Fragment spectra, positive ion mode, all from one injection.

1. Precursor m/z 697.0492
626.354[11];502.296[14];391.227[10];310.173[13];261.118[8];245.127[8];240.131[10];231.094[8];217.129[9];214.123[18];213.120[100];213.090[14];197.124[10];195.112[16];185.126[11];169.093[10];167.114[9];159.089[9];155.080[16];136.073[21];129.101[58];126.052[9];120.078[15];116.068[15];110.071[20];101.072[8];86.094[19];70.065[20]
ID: Fragments with one fitting formula: 101.072 C4H9N2O+, 70.065 C4H8N+. Often a marker: 70.065 (proline immonium); isomers are possible. No confident formula. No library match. Observed at 4.3 min.

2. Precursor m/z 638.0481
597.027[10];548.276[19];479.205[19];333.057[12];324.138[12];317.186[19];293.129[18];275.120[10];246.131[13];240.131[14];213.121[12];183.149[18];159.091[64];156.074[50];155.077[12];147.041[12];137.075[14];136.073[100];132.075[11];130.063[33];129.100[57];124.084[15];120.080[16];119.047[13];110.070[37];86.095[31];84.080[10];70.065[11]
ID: Fragments with one fitting formula: 86.095 C5H12N+, 84.080 C5H10N+, 70.065 C4H8N+. Often a marker: 86.095 (leucine or isoleucine immonium); isomers are possible. No confident formula. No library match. Observed at 4.4 min.

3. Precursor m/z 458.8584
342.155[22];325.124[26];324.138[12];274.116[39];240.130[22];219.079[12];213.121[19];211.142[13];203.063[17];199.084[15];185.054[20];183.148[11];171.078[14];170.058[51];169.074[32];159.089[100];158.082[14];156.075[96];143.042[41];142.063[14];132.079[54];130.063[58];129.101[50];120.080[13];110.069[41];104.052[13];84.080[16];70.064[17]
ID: Fragments with one fitting formula: 84.080 C5H10N+, 70.064 C4H8N+. Often a marker: 84.080 (lysine or pipecolate immonium), 70.064 (proline immonium); isomers are possible. No confident formula. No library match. Observed at 4.2 min.

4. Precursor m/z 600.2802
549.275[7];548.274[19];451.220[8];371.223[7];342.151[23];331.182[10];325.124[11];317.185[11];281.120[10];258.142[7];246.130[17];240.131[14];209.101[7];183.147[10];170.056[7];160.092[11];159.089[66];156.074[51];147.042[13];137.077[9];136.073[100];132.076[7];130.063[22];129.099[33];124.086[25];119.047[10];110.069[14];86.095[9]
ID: Fragments with one fitting formula: 86.095 C5H12N+. No confident formula. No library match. Observed at 4.4 min.

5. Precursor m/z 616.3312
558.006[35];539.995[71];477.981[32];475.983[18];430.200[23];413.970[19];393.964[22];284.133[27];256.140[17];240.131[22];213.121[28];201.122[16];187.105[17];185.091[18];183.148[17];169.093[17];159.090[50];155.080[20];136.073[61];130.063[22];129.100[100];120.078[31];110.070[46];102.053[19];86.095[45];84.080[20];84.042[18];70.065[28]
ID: Fragments with one fitting formula: 102.053 C4H8NO2+, 86.095 C5H12N+, 84.080 C5H10N+, 70.065 C4H8N+. Often a marker: 86.095 (leucine or isoleucine immonium), 84.080 (lysine or pipecolate immonium), 70.065 (proline immonium); isomers are possible. No confident formula. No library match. Observed at 4.2 min.

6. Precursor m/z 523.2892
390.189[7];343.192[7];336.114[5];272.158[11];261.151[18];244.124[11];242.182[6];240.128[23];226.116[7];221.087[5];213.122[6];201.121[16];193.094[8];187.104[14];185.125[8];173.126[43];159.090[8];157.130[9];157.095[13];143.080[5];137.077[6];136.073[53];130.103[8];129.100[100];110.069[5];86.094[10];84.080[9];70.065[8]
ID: Fragments with one fitting formula: 84.080 C5H10N+, 70.065 C4H8N+. No confident formula. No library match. Observed at 4.4 min.

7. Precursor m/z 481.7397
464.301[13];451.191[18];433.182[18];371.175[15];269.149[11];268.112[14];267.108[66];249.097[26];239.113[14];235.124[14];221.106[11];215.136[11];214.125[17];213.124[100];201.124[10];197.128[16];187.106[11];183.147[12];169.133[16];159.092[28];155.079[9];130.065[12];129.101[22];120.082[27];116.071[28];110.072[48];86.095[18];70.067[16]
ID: Fragments with one fitting formula: 130.065 C9H8N+, 116.071 C5H10NO2+. No confident formula. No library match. Observed at 4.1 min.

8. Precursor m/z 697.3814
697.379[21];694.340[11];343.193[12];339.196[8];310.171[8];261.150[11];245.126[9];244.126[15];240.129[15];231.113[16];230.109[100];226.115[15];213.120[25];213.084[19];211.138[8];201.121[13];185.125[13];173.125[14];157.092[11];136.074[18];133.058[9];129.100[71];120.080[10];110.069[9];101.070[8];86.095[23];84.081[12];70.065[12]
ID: Fragments with one fitting formula: 101.070 C4H9N2O+, 86.095 C5H12N+, 84.081 C5H10N+, 70.065 C4H8N+. Often a marker: 86.095 (leucine or isoleucine immonium); isomers are possible. No confident formula. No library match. Observed at 4.4 min.

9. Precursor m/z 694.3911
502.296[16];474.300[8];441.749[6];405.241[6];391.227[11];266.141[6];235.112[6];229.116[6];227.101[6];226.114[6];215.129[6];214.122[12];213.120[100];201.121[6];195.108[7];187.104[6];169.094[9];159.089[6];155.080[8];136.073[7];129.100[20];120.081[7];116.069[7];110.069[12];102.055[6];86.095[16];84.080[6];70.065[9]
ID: Fragments with one fitting formula: 120.081 C8H10N+, 116.069 C5H10NO2+, 102.055 C4H8NO2+, 86.095 C5H12N+, 84.080 C5H10N+, 70.065 C4H8N+. Often a marker: 86.095 (leucine or isoleucine immonium); isomers are possible. No confident formula. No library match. Observed at 4.2 min.

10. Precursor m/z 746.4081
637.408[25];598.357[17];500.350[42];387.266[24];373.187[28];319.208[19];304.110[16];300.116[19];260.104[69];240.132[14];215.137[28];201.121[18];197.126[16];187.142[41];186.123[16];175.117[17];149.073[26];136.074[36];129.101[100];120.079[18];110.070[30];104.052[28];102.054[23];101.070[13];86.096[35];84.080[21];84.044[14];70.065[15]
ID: Fragments with one fitting formula: 102.054 C4H8NO2+, 101.070 C4H9N2O+, 86.096 C5H12N+, 84.080 C5H10N+, 70.065 C4H8N+. Often a marker: 86.096 (leucine or isoleucine immonium), 84.080 (lysine or pipecolate immonium); isomers are possible. No confident formula. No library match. Observed at 4.4 min.

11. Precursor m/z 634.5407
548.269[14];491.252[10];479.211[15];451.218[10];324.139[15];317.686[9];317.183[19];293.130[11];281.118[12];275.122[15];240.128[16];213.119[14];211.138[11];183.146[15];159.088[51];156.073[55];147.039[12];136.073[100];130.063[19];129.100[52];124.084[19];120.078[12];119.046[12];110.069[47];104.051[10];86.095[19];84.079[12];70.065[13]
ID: Fragments with one fitting formula: 86.095 C5H12N+, 84.079 C5H10N+, 70.065 C4H8N+. Often a marker: 86.095 (leucine or isoleucine immonium); isomers are possible. No confident formula. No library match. Observed at 4.3 min.

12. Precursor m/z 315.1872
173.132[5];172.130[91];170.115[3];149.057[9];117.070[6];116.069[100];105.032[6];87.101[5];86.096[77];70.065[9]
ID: Fragments with one fitting formula: 86.096 C5H12N+, 70.065 C4H8N+. Often a marker: 86.096 (leucine or isoleucine immonium); isomers are possible. No confident formula. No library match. Observed at 4.2 min.

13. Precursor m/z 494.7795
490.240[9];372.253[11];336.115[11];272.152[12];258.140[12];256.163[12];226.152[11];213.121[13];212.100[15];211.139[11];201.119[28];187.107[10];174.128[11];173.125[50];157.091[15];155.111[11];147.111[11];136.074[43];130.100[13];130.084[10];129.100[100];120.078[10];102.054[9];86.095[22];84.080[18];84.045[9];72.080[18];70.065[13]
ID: Fragments with one fitting formula: 102.054 C4H8NO2+, 86.095 C5H12N+, 84.080 C5H10N+, 84.045 C4H6NO+, 72.080 C4H10N+, 70.065 C4H8N+. Often a marker: 86.095 (leucine or isoleucine immonium), 84.080 (lysine or pipecolate immonium); isomers are possible. No confident formula. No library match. Observed at 4.4 min.

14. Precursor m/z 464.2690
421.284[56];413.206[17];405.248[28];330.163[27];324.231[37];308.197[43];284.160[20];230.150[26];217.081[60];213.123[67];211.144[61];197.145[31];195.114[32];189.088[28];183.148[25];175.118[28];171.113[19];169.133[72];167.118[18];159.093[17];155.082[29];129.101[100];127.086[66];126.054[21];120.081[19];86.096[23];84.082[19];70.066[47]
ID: Fragments with one fitting formula: 120.081 C8H10N+, 86.096 C5H12N+, 84.082 C5H10N+, 70.066 C4H8N+. Often a marker: 120.081 (phenylalanine immonium), 86.096 (leucine or isoleucine immonium), 84.082 (lysine or pipecolate immonium); isomers are possible. No confident formula. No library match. Observed at 4.1 min.

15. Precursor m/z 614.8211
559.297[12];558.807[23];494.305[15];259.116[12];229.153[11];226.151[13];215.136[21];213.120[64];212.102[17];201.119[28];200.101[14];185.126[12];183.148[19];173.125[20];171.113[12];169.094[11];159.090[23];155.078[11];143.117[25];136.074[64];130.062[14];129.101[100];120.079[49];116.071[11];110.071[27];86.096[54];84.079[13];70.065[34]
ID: Fragments with one fitting formula: 116.071 C5H10NO2+, 86.096 C5H12N+, 84.079 C5H10N+, 70.065 C4H8N+. Often a marker: 86.096 (leucine or isoleucine immonium), 70.065 (proline immonium); isomers are possible. No confident formula. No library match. Observed at 4.5 min.

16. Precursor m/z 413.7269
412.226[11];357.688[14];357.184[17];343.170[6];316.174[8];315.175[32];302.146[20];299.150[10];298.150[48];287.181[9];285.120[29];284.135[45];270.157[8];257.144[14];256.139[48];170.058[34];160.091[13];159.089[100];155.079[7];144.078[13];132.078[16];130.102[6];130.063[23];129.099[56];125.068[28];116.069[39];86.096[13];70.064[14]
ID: Fragments with one fitting formula: 116.069 C5H10NO2+, 86.096 C5H12N+, 70.064 C4H8N+. No confident formula. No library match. Observed at 4.4 min.

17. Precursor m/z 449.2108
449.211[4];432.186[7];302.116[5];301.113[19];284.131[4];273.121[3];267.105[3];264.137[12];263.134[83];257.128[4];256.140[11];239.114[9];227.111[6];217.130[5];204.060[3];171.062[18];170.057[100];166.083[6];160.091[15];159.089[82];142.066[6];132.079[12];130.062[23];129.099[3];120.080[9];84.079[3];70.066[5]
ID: Fragments with one fitting formula: 142.066 C10H8N+. Ranked ion formulas (unconfirmed): C23H33N2O5S+, score 0.29. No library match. Observed at 4.4 min.

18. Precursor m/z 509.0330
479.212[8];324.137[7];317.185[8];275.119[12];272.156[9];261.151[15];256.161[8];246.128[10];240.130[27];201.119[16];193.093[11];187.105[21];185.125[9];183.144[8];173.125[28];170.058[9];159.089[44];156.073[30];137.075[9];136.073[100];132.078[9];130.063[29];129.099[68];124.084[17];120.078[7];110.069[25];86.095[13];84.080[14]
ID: Fragments with one fitting formula: 86.095 C5H12N+, 84.080 C5H10N+. No confident formula. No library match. Observed at 4.3 min.

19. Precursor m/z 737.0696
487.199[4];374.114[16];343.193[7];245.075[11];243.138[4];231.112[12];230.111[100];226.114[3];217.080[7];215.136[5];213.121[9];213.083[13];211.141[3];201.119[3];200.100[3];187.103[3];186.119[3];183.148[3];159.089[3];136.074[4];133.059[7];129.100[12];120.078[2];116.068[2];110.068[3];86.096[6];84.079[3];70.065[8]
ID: Fragments with one fitting formula: 86.096 C5H12N+, 70.065 C4H8N+. No confident formula. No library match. Observed at 4.4 min.

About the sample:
Source given for the study: food metagenome
Instrument: maXis
Study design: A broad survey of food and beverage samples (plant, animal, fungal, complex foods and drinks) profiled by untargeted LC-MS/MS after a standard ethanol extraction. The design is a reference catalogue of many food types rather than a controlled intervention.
Material: Spleen_beef
Setting: solid material, frozen
Extract: ethanol-water (19:1)
Method: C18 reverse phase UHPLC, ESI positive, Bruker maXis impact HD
Project: GFOP - Food - Beverage - Data set 1
